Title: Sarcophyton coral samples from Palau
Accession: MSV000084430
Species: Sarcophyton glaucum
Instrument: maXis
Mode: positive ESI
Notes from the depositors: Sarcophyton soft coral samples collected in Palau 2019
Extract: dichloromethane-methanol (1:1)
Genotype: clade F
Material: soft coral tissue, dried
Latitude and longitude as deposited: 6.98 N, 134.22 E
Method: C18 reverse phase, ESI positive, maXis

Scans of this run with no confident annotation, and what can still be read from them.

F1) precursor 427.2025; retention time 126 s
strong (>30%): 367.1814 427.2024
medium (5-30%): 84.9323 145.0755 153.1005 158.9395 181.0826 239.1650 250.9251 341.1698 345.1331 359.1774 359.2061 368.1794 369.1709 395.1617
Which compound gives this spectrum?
Losses from the precursor: C2H4O2 to 367.1814.

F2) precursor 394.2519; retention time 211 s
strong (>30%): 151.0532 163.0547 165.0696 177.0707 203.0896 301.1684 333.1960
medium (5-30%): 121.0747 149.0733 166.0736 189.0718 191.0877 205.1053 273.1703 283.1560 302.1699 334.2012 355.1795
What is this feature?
By mass alone: 163.0547 C13H7+.

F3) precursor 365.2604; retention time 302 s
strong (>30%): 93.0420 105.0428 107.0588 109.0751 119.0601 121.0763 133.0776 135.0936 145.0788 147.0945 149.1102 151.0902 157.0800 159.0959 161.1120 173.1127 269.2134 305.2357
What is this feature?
By mass alone: 119.0601 C7H7N2+.

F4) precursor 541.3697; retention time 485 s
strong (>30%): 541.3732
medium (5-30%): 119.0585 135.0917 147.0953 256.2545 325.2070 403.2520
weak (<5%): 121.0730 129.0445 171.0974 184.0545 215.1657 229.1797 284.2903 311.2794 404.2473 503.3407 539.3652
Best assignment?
By mass alone: 135.0917 C8H11N2+, 129.0445 C8H5N2+.

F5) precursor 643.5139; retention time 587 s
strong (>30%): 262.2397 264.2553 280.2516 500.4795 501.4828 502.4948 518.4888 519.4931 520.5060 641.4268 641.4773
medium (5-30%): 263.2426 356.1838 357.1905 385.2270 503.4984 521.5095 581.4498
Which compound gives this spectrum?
Losses from the precursor: C2H8NO4P to 502.4948.

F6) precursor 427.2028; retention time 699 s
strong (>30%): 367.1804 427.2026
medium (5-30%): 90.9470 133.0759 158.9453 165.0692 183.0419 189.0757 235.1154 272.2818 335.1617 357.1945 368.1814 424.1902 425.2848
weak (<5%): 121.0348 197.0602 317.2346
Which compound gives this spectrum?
Losses from the precursor: C2H4O2 to 367.1804.
